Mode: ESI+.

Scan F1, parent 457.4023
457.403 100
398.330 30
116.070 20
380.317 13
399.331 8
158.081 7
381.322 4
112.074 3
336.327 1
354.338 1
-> By mass alone: 116.070 C5H10NO2+. Formula candidates: C26H53N2O4+ (90% of fragment height). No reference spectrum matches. Observed at 4.1 min.

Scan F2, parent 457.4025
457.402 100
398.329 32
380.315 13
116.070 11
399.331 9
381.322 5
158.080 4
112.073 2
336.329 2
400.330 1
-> Losses from the precursor: C3H9N to 398.329. Formula candidates: C26H53N2O4+ (89% of fragment height). If right, neutral C26H52N2O4, [M+H]+. If C26H53N2O4+: assigned ions: 398.329 C23H44NO4+, 380.315 C23H42NO3+, 336.329 C22H42NO+, 158.080 C7H12NO3+, 116.070 C5H10NO2+. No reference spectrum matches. Observed at 4.1 min.

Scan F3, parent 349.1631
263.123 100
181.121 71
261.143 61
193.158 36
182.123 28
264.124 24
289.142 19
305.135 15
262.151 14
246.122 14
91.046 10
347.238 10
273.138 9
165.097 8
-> Losses from the precursor: C2H4O2 to 289.142. No formula scored well. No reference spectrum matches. Observed at 4.4 min.

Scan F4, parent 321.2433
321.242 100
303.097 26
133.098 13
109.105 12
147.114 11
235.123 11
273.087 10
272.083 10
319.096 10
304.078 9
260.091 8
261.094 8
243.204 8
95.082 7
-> Ion formula probably C18H34NaO3+. Another ion of the same compound would help confirm this. Observed at 4.9 min.

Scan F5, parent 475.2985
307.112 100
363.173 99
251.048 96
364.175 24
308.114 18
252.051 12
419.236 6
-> [M+H]+ of C28H43O4P; best candidate, uncertain: bis(2,4-ditert-butylphenyl) hydrogen phosphate, CC(C)(C)c1ccc(OP(=O)(O)Oc2ccc(C(C)(C)C)cc2C(C)(C)C)c(C(C)(C)C)c1. Class: Organic phosphoric acids and derivatives. Confidence 0.57. Observed at 5.4 min.
Peaks: m/z 419.236 C24H36O4P+ (loss of C4H8); m/z 363.173 C20H28O4P+ (loss of C8H16); m/z 307.112 C16H20O4P+ (loss of C12H24)
Structure candidates for C28H43O4P [M+H]+, most likely first: bis(2,4-ditert-butylphenyl) hydrogen phosphate, CC(C)(C)c1ccc(OP(=O)(O)Oc2ccc(C(C)(C)C)cc2C(C)(C)C)c(C(C)(C)C)c1, p=0.57; none of these, p=0.43

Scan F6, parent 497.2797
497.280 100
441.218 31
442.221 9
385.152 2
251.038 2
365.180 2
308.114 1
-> [M+Na]+ of C28H43O4P; best candidate, uncertain: bis(2,4-ditert-butylphenyl) hydrogen phosphate, CC(C)(C)c1ccc(OP(=O)(O)Oc2ccc(C(C)(C)C)cc2C(C)(C)C)c(C(C)(C)C)c1. Class: Organic phosphoric acids and derivatives. Another ion of the same compound would help confirm this. Confidence 0.54. Observed at 5.5 min.
Peaks: m/z 497.280 C28H43NaO4P+ precursor; m/z 441.218 C24H35NaO4P+ (loss of C4H8); m/z 385.152 C20H27NaO4P+ (loss of C8H16)

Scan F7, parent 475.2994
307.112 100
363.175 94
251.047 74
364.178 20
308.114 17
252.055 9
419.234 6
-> [M+H]+ of C28H43O4P; best candidate, uncertain: bis(2,4-ditert-butylphenyl) hydrogen phosphate, CC(C)(C)c1ccc(OP(=O)(O)Oc2ccc(C(C)(C)C)cc2C(C)(C)C)c(C(C)(C)C)c1. Class: Organic phosphoric acids and derivatives. Confidence 0.58. Observed at 5.5 min.
Peaks: m/z 419.234 C24H36O4P+ (loss of C4H8); m/z 363.175 C20H28O4P+ (loss of C8H16); m/z 307.112 C16H20O4P+ (loss of C12H24)
Structure candidates for C28H43O4P [M+H]+, most likely first: bis(2,4-ditert-butylphenyl) hydrogen phosphate, CC(C)(C)c1ccc(OP(=O)(O)Oc2ccc(C(C)(C)C)cc2C(C)(C)C)c(C(C)(C)C)c1, p=0.58; none of these, p=0.42

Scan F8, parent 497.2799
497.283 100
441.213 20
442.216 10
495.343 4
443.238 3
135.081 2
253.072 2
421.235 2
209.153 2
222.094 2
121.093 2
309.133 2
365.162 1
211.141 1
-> [M+Na]+ of C28H43O4P; best candidate, uncertain: bis(2,4-ditert-butylphenyl) hydrogen phosphate, CC(C)(C)c1ccc(OP(=O)(O)Oc2ccc(C(C)(C)C)cc2C(C)(C)C)c(C(C)(C)C)c1. Class: Organic phosphoric acids and derivatives. Another ion of the same compound would help confirm this. Confidence 0.54. Observed at 5.5 min.
Peaks: m/z 497.283 C28H43NaO4P+ precursor; m/z 441.213 C24H35NaO4P+ (loss of C4H8); m/z 135.081 C9H11O+

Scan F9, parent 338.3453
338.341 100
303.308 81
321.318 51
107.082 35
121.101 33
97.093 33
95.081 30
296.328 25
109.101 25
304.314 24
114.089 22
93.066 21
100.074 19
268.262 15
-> A weak lead: FA 22:1 amide, C22H43NO, [M+H]+. Confidence 0.69. Observed at 6.2 min.
Peaks: m/z 338.341 C22H44NO+ precursor; m/z 321.318 C22H41O+ (loss of NH3); m/z 303.308 C22H39+ (loss of H2O + NH3); m/z 296.328 C20H42N+ (loss of C2H2O); m/z 268.262 C17H34NO+ (loss of C5H10); m/z 121.101 C9H13+; m/z 109.101 C8H13+; m/z 100.074 C5H10NO+

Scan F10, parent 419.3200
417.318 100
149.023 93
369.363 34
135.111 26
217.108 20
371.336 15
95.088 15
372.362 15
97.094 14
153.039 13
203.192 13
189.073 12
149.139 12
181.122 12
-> Ion formula probably C26H43O4+. This scan alone may not settle the call. Observed at 6.3 min.

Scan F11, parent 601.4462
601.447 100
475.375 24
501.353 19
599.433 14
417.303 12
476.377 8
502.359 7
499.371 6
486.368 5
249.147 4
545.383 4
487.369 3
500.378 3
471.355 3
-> Losses from the precursor: C4H8 to 545.383. Formula candidates: C32H61N2O8+ (97% of fragment height). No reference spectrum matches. Observed at 6.7 min.

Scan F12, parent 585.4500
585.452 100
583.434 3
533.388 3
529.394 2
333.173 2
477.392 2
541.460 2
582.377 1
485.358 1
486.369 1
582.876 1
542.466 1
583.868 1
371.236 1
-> Ion formula probably C35H62NaO5+. Another ion of the same compound would help confirm this. Observed at 6.9 min.

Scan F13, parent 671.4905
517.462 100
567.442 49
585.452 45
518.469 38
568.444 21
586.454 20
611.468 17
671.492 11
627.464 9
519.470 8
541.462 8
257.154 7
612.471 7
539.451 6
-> Losses from the precursor: C2H4O2 to 611.468. Formula candidates: C41H67O7+ (90% of fragment height). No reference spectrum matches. Observed at 7.0 min.

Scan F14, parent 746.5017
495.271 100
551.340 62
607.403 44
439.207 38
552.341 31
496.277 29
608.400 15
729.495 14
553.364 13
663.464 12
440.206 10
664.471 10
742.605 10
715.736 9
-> Formula candidates: C39H73NO10P+ (77% of fragment height); C46H68NO7+ (73% of fragment height). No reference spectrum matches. Observed at 7.2 min.

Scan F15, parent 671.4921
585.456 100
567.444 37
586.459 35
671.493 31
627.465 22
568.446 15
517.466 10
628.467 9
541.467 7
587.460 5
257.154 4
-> Formula candidates: C41H67O7+ (100% of fragment height). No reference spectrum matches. Observed at 7.3 min.

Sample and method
MS platform: microTOF LC
Preparation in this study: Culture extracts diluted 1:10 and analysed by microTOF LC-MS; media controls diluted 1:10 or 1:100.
Run details: run type: medium control; medium: minimal medium (MM)
Dataset: Streptomyces species QL37 standards
Repository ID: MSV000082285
